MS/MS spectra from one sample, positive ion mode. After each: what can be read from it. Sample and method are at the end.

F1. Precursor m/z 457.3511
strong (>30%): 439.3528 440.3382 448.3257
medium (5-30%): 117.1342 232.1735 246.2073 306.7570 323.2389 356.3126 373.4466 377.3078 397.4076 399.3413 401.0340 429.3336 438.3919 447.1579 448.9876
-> Best ion formula, uncertain: C24H50NaO6+. This ion alone may not settle the call. Some main peaks are unassigned, so the spectrum may be mixed. RT = 6.5 min

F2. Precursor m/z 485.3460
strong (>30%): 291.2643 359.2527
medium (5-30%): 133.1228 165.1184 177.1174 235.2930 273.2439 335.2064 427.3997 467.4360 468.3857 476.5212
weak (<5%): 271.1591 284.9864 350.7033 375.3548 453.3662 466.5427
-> Best ion formula, uncertain: C25H50NaO7+. This ion alone may not settle the call. RT = 7.5 min

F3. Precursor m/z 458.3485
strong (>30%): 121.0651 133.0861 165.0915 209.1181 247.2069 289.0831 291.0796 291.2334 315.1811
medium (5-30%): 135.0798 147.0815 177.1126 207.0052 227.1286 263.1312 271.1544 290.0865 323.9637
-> Tentative formulas, best first: C25H48NO6+ (56% of fragment height). Under C25H48NO6+: fragment formulas: 315.1811 C16H27O6+, 271.1544 C14H23O5+, 247.2069 C17H27O+, 227.1286 C12H19O4+, 209.1181 C12H17O3+, 165.0915 C10H13O2+, 147.0815 C10H11O+, 121.0651 C8H9O+. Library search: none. RT = 7.5 min

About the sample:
Source: Homo sapiens
MS platform: LTQ Orbitrap Velos
Sample: strain: HEK293T; treatment: viral protein NSP5 C145A mutant plasmid; material: cells; time: 48 h
Dataset: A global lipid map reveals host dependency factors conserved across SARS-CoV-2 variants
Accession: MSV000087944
